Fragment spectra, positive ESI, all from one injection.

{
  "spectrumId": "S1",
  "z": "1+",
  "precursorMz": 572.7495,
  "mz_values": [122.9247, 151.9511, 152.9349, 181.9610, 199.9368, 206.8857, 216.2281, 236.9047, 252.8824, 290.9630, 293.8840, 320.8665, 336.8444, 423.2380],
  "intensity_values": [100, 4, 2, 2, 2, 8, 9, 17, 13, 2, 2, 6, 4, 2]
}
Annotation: Reads as inorganic or metal-containing ion. (p = 0.80). Retention time: 2.0 min.

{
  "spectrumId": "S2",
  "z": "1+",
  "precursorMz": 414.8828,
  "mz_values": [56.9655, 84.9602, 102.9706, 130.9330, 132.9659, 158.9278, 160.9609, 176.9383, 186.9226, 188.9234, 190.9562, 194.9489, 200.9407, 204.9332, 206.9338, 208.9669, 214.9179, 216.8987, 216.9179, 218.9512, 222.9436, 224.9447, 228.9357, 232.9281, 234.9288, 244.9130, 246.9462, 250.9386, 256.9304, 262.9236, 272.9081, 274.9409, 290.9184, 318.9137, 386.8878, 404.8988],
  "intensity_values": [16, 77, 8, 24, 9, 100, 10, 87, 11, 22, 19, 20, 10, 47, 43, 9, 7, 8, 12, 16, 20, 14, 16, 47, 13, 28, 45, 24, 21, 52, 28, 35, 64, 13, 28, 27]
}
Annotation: Reads as inorganic or metal-containing ion. (p = 0.80). Retention time: 1.7 min.

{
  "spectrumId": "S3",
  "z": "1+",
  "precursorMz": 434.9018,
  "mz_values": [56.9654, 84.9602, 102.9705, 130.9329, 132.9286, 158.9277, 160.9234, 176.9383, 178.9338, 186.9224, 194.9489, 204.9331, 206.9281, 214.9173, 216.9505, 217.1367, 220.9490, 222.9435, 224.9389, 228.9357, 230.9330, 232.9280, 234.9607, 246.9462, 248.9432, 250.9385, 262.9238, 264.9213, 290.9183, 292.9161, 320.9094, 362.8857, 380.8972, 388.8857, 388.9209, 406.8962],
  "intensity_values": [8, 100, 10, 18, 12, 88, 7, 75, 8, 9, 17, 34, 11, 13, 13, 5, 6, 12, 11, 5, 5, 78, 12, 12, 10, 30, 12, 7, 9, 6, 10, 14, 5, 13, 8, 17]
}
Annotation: Reads as inorganic or metal-containing ion. (p = 0.80). Retention time: 1.7 min.

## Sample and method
Species: Arabidopsis thaliana
Instrument: Q Exactive
Genotype: sulfotransferase 2a mutant
Treatment: wounding
Extract: methanol-water (1:1)
Material: leaves
Method: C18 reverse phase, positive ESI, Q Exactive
Time: 3 h after wounding
Setting: far-red enriched light
Dataset: Athaliana WT mutant 0-6h positive mode
